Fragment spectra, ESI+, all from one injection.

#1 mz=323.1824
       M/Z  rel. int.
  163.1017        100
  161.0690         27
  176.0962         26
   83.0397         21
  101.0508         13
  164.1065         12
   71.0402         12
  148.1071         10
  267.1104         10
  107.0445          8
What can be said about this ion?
Ion formula probably C16H28NaO5+. This spectrum alone may not be enough to confirm it. Some main peaks are unassigned, so the spectrum may be mixed. RT 2.0 min.

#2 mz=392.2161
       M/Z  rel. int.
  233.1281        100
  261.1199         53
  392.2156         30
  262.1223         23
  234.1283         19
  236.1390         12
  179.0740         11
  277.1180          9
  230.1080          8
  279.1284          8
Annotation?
Tentative formulas, best first: C20H30N3O5+ (85% of fragment height). Top candidate: [M+H]+ of C20H29N3O5. If C20H30N3O5+: assigned ions: 277.1180 C14H17N2O4+, 261.1199 C14H17N2O3+, 236.1390 C12H18N3O2+, 234.1283 C17H16N+, 233.1281 C13H17N2O2+. RT 1.6 min.

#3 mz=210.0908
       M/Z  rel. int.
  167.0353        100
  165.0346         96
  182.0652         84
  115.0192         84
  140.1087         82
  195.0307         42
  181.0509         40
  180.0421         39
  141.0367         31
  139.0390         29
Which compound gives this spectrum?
Ion formula probably C14H12NO+. Another ion of the same compound would help confirm this. RT 1.5 min.

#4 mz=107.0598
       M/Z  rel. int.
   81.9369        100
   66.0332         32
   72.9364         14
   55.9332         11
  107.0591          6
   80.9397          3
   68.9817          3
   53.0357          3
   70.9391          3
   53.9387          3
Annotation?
The ion is C6H7N2+. Another ion of the same compound would help confirm this. Some main peaks are unassigned, so the spectrum may be mixed. RT 4.1 min.

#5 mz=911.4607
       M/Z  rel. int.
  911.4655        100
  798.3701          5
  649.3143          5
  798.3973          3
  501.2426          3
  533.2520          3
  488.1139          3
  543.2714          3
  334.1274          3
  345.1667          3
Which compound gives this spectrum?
Tentatively CCC(C)C(NC(=O)C1CCCN1C(=O)CNC(=O)C1CCCN1C(=O)C(Cc1ccccc1)NC(=O)C1CCCN1C(=O)C(Cc1ccc(O)cc1)NC(=O)C(N)C(C)C)C(=O)O or a related isomer (C46H64N8O10, [M+Na]+). Likely class: Carboxylic acids and derivatives. Another ion of the same compound would help confirm this. RT 1.4 min.

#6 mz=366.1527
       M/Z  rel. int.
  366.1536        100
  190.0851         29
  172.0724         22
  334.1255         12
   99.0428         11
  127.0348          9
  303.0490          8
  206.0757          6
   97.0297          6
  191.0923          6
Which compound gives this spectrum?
Mass differences fit CH4O to 334.1255. RT 0.5 min.

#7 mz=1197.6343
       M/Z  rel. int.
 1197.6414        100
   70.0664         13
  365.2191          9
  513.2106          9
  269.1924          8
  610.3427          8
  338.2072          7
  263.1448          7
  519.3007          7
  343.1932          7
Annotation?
Small ions: 70.0664 C4H8N+. Often a marker: 70.0664 (proline immonium); isomers are possible. RT 1.9 min.

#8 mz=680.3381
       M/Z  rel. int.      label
  355.1417        100
  326.2058         71
  211.1459         52  C16H19+
  327.1404         48
  356.1396         30
  565.2800         29
  662.3206         28
  183.1564         21
  212.1438         15
  582.0131         14
Best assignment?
Ion formula probably C34H46N7O8+. RT 1.7 min.

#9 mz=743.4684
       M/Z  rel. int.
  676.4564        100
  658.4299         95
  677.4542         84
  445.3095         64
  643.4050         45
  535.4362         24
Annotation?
Tentative formulas, best first: C36H72O13P+ (100% of fragment height). RT 3.1 min.

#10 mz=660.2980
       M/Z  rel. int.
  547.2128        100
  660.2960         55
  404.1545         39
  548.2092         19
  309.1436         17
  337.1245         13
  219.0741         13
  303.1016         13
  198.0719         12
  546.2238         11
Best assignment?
Tentative formulas, best first: C34H46NO12+ (93% of fragment height). RT 1.6 min.

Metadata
Source: Antarctic bacteria
Mass spectrometer: Agilent QTOF
Preparation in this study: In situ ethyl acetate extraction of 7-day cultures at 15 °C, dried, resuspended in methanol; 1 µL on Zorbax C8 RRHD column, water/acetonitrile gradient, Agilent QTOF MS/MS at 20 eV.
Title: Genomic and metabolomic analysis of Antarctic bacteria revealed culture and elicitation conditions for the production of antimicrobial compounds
